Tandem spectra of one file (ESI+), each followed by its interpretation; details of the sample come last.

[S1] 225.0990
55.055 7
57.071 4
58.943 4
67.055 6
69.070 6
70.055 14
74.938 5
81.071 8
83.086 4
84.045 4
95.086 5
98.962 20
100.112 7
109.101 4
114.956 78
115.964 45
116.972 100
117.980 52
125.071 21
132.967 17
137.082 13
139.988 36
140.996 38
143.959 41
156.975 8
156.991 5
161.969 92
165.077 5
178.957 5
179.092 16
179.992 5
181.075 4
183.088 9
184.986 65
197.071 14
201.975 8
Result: Reads as inorganic or metal-containing ion. This scan alone may not settle the call. Confidence 0.78. Eluted at 9.5 min.

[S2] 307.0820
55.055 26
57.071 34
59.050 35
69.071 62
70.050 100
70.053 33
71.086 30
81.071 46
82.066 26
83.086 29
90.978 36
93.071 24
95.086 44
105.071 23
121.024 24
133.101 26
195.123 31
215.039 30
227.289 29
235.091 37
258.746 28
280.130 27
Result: By mass alone: 133.101 C10H13+, 105.071 C8H9+, 95.086 C7H11+, 93.071 C7H9+, 83.086 C6H11+, 82.066 C5H8N+, 81.071 C6H9+, 71.086 C5H11+, 69.071 C5H9+, 59.050 C3H7O+, 57.071 C4H9+, 55.055 C4H7+. Eluted at 10.5 min.

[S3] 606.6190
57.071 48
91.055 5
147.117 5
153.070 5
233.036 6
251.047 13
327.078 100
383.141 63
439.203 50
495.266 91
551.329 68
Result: By mass alone: 91.055 C7H7+, 57.071 C4H9+. Eluted at 11.3 min.

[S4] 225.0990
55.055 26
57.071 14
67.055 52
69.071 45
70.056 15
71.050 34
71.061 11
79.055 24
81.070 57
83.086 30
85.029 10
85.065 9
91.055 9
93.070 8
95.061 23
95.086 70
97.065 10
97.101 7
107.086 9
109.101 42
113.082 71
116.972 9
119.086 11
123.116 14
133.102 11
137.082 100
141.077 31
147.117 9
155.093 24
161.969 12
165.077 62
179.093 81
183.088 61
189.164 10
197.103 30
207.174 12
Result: Likely formula C9H12N4O3 ([M+H]+, ion C9H13N4O3+). This scan alone may not settle the call. Confidence 0.79. Eluted at 11.5 min.
Assigned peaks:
  55.055: C4H7+
  57.071: C4H9+
  67.055: C5H7+
  69.071: C5H9+
  71.050: C4H7O+
  71.061: C3H7N2+
  79.055: C6H7+
  81.070: C6H9+
  83.086: C6H11+
  85.029: C4H5O2+
  85.065: C5H9O+
  91.055: C7H7+
  93.070: C7H9+
  95.061: C5H7N2+
  95.086: C7H11+
  97.065: C6H9O+
  97.101: C7H13+
  113.082: C4H9N4+
  137.082: C6H9N4+
  141.077: C5H9N4O+
  155.093: C6H11N4O+
  165.077: C7H9N4O+
  179.093: C8H11N4O+
  183.088: C7H11N4O2+
  197.103: C8H13N4O2+

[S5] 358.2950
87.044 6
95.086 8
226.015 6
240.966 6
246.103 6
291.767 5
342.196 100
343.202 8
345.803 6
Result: By mass alone: 95.086 C7H11+, 87.044 C4H7O2+. Eluted at 10.8 min.

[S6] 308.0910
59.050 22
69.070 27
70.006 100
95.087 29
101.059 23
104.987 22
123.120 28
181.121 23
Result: By mass alone: 95.087 C7H11+, 69.070 C5H9+, 59.050 C3H7O+. Eluted at 9.8 min.

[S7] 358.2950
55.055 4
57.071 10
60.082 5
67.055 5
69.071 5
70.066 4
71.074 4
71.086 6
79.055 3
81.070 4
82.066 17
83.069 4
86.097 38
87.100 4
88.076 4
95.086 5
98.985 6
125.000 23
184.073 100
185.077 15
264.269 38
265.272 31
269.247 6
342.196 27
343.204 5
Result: By mass alone: 95.086 C7H11+, 86.097 C5H12N+, 82.066 C5H8N+, 71.086 C5H11+, 67.055 C5H7+, 57.071 C4H9+. Eluted at 12.1 min.

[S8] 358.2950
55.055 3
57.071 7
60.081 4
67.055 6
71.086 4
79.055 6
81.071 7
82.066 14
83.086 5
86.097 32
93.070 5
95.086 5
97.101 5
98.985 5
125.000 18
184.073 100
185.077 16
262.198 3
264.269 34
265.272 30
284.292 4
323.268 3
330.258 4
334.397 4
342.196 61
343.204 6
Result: By mass alone: 93.070 C7H9+, 86.097 C5H12N+, 82.066 C5H8N+, 81.071 C6H9+, 79.055 C6H7+, 67.055 C5H7+, 57.071 C4H9+. Eluted at 9.6 min.

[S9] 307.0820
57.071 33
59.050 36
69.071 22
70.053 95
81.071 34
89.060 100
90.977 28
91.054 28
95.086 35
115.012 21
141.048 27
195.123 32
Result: Ion formula probably C16H11N4O3+. This spectrum alone may not be enough to confirm it. Eluted at 11.7 min.

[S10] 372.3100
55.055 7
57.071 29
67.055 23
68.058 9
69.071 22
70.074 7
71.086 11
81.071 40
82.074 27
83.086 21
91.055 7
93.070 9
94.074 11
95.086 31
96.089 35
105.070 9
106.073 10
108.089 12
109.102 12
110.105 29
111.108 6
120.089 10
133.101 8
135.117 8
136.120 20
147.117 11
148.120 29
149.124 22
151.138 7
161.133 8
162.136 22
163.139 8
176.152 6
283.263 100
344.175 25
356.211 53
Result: Ion formula probably C21H42NO4+. Confidence 0.79. Eluted at 10.5 min.
Assigned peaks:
  55.055: C4H7+
  57.071: C4H9+
  67.055: C5H7+
  69.071: C5H9+
  71.086: C5H11+
  81.071: C6H9+
  83.086: C6H11+
  91.055: C7H7+
  93.070: C7H9+
  95.086: C7H11+
  105.070: C8H9+
  109.102: C8H13+
  133.101: C10H13+
  135.117: C10H15+
  147.117: C11H15+
  161.133: C12H17+
  283.263: C18H35O2+

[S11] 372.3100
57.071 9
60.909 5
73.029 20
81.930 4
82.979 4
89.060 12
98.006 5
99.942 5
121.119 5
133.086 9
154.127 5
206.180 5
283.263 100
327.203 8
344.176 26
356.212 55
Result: Ion formula probably C21H42NO4+. This spectrum alone may not be enough to confirm it. Confidence 0.54. Eluted at 11.6 min.
Assigned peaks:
  57.071: C4H9+
  73.029: C3H5O2+
  283.263: C18H35O2+

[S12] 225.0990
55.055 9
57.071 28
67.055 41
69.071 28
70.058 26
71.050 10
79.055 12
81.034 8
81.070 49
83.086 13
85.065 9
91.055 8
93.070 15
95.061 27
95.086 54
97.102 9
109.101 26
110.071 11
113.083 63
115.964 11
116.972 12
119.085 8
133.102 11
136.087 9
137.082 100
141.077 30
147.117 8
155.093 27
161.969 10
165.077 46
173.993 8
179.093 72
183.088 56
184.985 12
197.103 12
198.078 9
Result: Likely formula C9H12N4O3 ([M+H]+, ion C9H13N4O3+). This scan alone may not settle the call. Confidence 0.79. Eluted at 11.0 min.
Assigned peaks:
  55.055: C4H7+
  57.071: C4H9+
  67.055: C5H7+
  69.071: C5H9+
  71.050: C4H7O+
  79.055: C6H7+
  81.034: C5H5O+
  81.070: C6H9+
  83.086: C6H11+
  85.065: C5H9O+
  91.055: C7H7+
  93.070: C7H9+
  95.061: C5H7N2+
  95.086: C7H11+
  97.102: C7H13+
  110.071: C5H8N3+
  113.083: C4H9N4+
  136.087: C7H10N3+
  137.082: C6H9N4+
  141.077: C5H9N4O+
  155.093: C6H11N4O+
  165.077: C7H9N4O+
  179.093: C8H11N4O+
  183.088: C7H11N4O2+
  197.103: C8H13N4O2+

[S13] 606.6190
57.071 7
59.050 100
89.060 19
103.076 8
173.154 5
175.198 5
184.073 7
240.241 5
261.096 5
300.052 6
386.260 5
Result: Candidate ion formulas, none certain: C40H80NO2+ (score 0.79, explains 62%). If C40H80NO2+: peaks explained: 173.154 C10H21O2+, 103.076 C5H11O2+, 59.050 C3H7O+, 57.071 C4H9+. Eluted at 9.9 min.

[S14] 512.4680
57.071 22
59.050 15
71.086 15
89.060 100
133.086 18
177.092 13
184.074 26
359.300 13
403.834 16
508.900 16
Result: Ion formula probably C31H62NO4+. This scan alone may not settle the call. Confidence 0.87. Eluted at 9.5 min.
Assigned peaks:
  57.071: C4H9+
  59.050: C3H7O+
  71.086: C5H11+
  177.092: C11H13O2+

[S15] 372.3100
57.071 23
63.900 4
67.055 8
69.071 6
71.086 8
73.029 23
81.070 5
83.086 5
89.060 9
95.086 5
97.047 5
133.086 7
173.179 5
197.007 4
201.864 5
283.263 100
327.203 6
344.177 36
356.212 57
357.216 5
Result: Ion formula probably C21H42NO4+. This spectrum alone may not be enough to confirm it. Confidence 0.68. Eluted at 10.1 min.
Assigned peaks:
  57.071: C4H9+
  67.055: C5H7+
  69.071: C5H9+
  71.086: C5H11+
  73.029: C3H5O2+
  81.070: C6H9+
  83.086: C6H11+
  95.086: C7H11+
  283.263: C18H35O2+

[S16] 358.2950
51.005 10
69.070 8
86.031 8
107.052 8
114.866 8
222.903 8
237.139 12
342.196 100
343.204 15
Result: Ion formula probably C20H40NO4+. Another ion of the same compound would help confirm this. Eluted at 11.4 min.

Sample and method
Organism or sample type: Papio
Acquired on: Q Exactive
Preparation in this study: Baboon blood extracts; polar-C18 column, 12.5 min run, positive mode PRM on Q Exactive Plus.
Study design: Targeted PRM metabolomics of blood from baboons, some infected with Trypanosoma cruzi (Chagas disease), sampled at several time points after infection. Runs include blanks, pooled QCs and a standard mix.
Sample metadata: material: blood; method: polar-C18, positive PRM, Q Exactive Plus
Title: Massive UTEP BB Pos PRM 04192019
